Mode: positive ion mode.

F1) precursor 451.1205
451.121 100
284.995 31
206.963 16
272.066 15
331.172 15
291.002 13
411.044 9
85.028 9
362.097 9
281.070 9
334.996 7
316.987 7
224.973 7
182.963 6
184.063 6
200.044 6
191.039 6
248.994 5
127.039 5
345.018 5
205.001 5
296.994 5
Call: By mass alone: 127.039 C6H7O3+, 85.028 C4H5O2+. tR 0.3 min.

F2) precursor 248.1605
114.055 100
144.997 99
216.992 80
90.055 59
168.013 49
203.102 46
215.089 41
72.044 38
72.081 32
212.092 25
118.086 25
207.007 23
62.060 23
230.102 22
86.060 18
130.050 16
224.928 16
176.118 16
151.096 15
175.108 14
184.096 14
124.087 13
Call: Losses from the precursor: C2H7N to 203.102. By mass alone: 114.055 C5H8NO2+, 90.055 C3H8NO2+, 72.044 C3H6NO+. tR 0.4 min.

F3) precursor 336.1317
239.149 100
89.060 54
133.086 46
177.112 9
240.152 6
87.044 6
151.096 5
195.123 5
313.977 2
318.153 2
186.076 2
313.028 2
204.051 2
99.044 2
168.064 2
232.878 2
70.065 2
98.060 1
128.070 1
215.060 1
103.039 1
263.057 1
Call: Tentatively O=S(=O)(O)OCCOCCOCCOCCOCCO (C10H22O9S, [M+NH4]+). Estimated probability 0.68. tR 0.6 min.
Ranked candidates for C10H22O9S [M+NH4]+: O=S(=O)(O)OCCOCCOCCOCCOCCO (0.68) | not listed (0.32)

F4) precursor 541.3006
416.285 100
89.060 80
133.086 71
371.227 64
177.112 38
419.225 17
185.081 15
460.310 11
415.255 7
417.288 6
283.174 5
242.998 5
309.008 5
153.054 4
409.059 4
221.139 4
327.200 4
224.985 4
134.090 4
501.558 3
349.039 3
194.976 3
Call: By mass alone: 133.086 C6H13O3+, 89.060 C4H9O2+. tR 2.4 min.

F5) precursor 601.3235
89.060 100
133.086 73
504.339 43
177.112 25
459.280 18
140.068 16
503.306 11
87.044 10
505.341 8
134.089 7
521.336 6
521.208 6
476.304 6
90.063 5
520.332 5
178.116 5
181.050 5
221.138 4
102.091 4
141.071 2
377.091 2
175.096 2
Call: Tentative composition C30H49O12+. The call may need more than this one scan. Estimated probability 0.64. tR 2.8 min.
Ranked candidates for C30H48O12 [M+H]+: (AA-BD)3 cyclic, O=C1CCCCC(=O)OCCCCOC(=O)CCCCC(=O)OCCCCOC(=O)CCCCC(=O)OCCCCO1 (0.44) | not listed (0.56)

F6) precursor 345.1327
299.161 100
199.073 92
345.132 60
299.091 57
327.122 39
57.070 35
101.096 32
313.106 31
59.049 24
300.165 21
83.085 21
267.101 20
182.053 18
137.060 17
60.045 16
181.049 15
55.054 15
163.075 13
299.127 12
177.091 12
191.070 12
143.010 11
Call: Losses from the precursor: H2O to 327.122, CH4O to 313.106, CH2O2 to 299.127, C2H6O to 299.091. Tentative composition C19H21O6+. Estimated probability 0.86. tR 4.0 min.

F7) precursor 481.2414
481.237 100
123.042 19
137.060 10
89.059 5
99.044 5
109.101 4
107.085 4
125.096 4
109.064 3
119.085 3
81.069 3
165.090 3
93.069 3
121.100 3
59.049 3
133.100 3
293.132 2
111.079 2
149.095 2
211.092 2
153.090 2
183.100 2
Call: By mass alone: 137.060 C8H9O2+, 99.044 C5H7O2+, 89.059 C4H9O2+. tR 5.2 min.

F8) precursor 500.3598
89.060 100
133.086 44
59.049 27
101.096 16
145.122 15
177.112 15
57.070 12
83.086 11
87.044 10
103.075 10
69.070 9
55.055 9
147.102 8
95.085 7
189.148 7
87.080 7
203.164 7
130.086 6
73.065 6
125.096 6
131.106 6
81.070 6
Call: Tentative composition C27H50NO7+. The call may need more than this one scan. Estimated probability 0.54. tR 6.0 min.

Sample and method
Source given for the study: built environment
Mass spectrometer: Q Exactive
Extract: 50% ethanol
Method: C18 positive ESI Q Exactive Plus
Surface location: floor_Office
Material: linoleum surface swab
Setting: research building
Study: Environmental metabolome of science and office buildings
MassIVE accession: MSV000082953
